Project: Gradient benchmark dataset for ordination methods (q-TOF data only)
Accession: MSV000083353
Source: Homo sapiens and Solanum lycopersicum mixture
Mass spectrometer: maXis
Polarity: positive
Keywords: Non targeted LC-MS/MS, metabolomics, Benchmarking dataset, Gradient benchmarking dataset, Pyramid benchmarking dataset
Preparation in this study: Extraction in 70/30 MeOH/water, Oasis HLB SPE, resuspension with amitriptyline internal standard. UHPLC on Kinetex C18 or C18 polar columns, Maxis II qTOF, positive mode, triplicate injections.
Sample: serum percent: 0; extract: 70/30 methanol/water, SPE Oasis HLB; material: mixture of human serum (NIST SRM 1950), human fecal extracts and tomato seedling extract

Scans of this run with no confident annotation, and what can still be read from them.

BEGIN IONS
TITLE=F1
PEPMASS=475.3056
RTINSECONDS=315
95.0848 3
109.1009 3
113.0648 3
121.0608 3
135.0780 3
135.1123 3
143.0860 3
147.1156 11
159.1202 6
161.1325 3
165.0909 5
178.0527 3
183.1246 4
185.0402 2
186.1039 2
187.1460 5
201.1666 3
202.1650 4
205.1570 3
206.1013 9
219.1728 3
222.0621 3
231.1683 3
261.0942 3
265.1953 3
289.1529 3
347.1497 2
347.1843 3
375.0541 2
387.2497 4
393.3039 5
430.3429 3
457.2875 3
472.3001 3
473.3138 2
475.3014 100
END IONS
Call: Ion formula probably C26H44NaO6+.

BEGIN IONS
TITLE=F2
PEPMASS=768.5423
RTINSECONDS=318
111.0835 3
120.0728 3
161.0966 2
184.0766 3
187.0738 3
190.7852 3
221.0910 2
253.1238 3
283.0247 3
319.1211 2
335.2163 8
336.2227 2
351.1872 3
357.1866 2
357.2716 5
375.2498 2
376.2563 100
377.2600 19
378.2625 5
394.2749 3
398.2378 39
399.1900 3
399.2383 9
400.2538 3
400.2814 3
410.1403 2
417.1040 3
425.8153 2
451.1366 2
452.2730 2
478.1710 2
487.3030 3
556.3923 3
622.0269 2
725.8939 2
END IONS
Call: Tentatively CC(C)(C)C(=O)Nc1cc(NC(=O)C(C)(C)C)cc(NC(=O)C(C)(C)C)c1 (C21H33N3O3, [2M+NH4]+). Class: Benzene and substituted derivatives. Another ion of the same compound would help confirm this. Estimated probability 0.64.

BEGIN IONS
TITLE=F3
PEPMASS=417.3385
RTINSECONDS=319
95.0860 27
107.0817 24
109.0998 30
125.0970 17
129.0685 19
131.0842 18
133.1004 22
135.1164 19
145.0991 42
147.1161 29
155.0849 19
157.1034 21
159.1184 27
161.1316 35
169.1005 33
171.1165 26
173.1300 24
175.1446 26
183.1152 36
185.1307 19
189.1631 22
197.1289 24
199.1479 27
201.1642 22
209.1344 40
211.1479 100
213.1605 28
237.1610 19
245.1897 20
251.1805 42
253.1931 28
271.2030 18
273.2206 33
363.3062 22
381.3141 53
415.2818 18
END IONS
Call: Precursor loses 2 H2O to 381.3141, 3 H2O to 363.3062. The ion is C27H45O3+. This scan alone may not settle the call.
